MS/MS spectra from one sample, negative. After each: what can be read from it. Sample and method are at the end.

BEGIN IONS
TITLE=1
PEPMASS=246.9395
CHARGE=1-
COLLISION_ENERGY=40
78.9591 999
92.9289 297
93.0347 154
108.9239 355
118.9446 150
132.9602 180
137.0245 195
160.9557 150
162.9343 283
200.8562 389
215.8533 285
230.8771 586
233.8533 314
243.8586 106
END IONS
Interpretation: Reads as inorganic or metal-containing ion. Observed at 11.2 min.

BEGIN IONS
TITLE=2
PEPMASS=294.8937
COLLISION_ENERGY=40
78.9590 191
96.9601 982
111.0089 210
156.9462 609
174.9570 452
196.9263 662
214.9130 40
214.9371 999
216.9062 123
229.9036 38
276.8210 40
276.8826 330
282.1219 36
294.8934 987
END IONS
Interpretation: Reads as inorganic or metal-containing ion. The spectrum may be mixed. Observed at 11.2 min.

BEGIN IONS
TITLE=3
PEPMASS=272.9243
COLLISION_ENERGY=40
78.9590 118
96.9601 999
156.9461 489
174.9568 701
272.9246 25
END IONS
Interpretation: Reads as inorganic or metal-containing ion. Observed at 11.2 min.

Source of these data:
Acquired on: Thermo Q Exactive HF-X Orbitrap
Sample: run type: pooled QC; method: negative ion data-dependent MS/MS; chromatography: HILIC; SeQuant ZIC- pHILIC (150 x 2.1mm,5um); material: Blood (serum)
Study: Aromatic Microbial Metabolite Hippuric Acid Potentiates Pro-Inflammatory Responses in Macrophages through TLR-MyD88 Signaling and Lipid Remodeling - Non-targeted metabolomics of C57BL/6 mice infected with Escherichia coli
